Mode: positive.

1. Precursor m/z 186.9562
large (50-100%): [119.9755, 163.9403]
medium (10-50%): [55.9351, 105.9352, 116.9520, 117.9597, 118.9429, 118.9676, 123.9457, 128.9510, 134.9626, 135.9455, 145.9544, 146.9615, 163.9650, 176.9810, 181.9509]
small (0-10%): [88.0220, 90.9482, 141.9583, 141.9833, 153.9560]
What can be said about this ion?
Reads as inorganic or metal-containing ion. Eluted at 21.9 min.

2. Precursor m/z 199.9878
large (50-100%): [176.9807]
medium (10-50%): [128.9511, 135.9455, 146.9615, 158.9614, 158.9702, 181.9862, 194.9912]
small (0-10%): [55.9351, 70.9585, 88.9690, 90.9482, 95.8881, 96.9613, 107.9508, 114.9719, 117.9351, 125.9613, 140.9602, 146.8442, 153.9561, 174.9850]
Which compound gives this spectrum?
Reads as inorganic or metal-containing ion. Eluted at 21.9 min.

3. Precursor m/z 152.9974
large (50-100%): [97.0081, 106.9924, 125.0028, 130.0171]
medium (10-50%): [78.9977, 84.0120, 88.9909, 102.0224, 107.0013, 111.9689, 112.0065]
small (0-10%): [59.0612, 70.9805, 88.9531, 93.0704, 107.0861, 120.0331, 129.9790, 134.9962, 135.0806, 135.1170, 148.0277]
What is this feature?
Probably not a sample metabolite as such: aluminium adduct ion, AlC3H5NO3Na+. Eluted at 21.9 min.

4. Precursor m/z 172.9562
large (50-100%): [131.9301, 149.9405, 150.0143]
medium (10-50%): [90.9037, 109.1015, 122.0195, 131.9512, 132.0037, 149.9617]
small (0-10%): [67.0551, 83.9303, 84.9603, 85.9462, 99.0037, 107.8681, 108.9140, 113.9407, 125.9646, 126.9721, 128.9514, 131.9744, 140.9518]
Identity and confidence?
Reads as inorganic or metal-containing ion. Eluted at 21.9 min.

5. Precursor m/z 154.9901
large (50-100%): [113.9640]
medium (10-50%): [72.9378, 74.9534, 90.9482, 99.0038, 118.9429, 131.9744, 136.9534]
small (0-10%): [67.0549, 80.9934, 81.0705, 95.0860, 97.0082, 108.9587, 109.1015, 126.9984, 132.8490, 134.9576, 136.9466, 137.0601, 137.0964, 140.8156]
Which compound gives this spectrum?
Reads as inorganic or metal-containing ion. Eluted at 21.9 min.

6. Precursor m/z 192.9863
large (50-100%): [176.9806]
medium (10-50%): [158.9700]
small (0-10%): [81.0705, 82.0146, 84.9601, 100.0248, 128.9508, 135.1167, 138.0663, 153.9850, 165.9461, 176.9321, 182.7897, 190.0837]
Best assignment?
Reads as inorganic or metal-containing ion. Eluted at 21.9 min.

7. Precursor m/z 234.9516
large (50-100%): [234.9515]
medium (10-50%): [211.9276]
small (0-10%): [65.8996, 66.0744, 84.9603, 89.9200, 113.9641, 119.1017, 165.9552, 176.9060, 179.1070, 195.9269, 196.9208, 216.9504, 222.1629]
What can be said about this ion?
Reads as inorganic or metal-containing ion. Eluted at 21.9 min.

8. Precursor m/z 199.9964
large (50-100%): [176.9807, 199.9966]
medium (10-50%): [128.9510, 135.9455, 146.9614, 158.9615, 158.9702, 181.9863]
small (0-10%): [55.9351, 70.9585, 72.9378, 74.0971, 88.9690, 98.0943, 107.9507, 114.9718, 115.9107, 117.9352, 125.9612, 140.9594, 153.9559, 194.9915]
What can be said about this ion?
Reads as inorganic or metal-containing ion. Eluted at 21.9 min.

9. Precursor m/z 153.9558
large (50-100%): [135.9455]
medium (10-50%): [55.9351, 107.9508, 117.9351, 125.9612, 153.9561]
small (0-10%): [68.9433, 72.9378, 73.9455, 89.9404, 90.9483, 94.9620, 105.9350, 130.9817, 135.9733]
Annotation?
Reads as inorganic or metal-containing ion. Eluted at 22.0 min.

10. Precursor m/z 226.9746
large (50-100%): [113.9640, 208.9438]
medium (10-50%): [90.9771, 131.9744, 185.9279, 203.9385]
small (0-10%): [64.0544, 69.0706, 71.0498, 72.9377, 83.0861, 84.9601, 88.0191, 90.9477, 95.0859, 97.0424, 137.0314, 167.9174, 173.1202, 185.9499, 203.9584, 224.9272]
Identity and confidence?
Reads as inorganic or metal-containing ion. Eluted at 21.9 min.

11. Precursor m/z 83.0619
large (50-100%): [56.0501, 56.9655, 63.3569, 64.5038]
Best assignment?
Tentative composition C4H7N2+. Much of the strong signal is not assigned to this ion. Eluted at 21.8 min.

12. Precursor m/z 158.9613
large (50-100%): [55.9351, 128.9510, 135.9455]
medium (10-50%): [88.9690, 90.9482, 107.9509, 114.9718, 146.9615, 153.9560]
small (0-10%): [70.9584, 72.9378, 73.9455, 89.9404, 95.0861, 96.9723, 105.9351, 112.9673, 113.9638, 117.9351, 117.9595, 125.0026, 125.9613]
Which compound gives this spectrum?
Reads as inorganic or metal-containing ion. Eluted at 21.8 min.

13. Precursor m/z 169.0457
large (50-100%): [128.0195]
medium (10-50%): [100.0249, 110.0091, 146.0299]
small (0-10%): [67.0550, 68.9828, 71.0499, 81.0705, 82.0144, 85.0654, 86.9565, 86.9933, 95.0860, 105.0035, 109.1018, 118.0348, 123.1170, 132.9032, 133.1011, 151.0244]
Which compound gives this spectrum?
Probably not a sample metabolite as such: magnesium adduct ion, MgC5H9N2O3+. Eluted at 21.9 min.

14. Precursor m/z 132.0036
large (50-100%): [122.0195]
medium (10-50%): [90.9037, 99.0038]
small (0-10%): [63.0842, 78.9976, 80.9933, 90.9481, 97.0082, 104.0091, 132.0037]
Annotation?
Probably not a sample metabolite as such: magnesium adduct ion, MgC4H5O2Na+. Eluted at 21.8 min.

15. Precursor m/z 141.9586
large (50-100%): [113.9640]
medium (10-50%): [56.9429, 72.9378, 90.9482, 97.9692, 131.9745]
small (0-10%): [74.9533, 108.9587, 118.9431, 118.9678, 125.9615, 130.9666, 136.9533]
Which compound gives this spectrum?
Reads as inorganic or metal-containing ion. Eluted at 21.9 min.

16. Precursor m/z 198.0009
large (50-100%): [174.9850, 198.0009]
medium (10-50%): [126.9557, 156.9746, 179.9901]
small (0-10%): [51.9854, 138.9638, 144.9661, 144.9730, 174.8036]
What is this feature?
Reads as inorganic or metal-containing ion. Eluted at 21.9 min.

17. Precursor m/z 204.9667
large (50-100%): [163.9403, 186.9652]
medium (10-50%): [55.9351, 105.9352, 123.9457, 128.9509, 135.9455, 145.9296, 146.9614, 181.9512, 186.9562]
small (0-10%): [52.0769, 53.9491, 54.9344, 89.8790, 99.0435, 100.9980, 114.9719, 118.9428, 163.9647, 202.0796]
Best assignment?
Reads as inorganic or metal-containing ion. Eluted at 21.9 min.

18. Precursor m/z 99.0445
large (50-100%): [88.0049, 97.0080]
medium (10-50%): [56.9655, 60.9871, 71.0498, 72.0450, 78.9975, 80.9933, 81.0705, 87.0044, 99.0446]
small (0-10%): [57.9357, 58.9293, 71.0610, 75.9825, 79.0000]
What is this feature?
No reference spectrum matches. No formula scored well. Neutral losses: CO to 71.0498. Eluted at 21.8 min.

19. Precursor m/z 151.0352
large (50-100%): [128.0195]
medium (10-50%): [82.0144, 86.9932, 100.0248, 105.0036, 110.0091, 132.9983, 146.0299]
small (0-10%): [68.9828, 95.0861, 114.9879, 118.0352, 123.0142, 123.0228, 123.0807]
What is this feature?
Probably not a sample metabolite as such: magnesium adduct ion, MgC5H7N2O2+. A better scan would help confirm this. Eluted at 21.8 min.

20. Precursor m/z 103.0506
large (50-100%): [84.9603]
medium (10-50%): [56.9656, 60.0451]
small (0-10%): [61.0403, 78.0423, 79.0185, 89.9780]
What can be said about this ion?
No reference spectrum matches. No formula scored well. Neutral losses: HNCO to 60.0451. Eluted at 21.9 min.

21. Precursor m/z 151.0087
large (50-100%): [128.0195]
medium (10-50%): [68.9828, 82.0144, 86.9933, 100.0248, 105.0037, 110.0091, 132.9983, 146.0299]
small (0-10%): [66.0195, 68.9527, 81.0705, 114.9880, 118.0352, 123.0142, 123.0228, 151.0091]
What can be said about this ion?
Probably not a sample metabolite as such: magnesium adduct ion, MgC3H6NO3Na+. Eluted at 21.9 min.

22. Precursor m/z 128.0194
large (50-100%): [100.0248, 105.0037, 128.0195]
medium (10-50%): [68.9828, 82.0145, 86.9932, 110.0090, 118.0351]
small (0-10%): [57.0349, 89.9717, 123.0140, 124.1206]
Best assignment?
Probably not a sample metabolite as such: magnesium adduct ion, MgC3H6NO3+. Eluted at 21.8 min.

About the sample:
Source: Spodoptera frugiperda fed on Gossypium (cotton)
MS platform: Q Exactive
Preparation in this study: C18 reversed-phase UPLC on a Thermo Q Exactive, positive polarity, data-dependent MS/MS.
Material: larval faeces
Method: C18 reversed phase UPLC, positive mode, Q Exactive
Study: Massive Cotton pos gutcontent faeces
MassIVE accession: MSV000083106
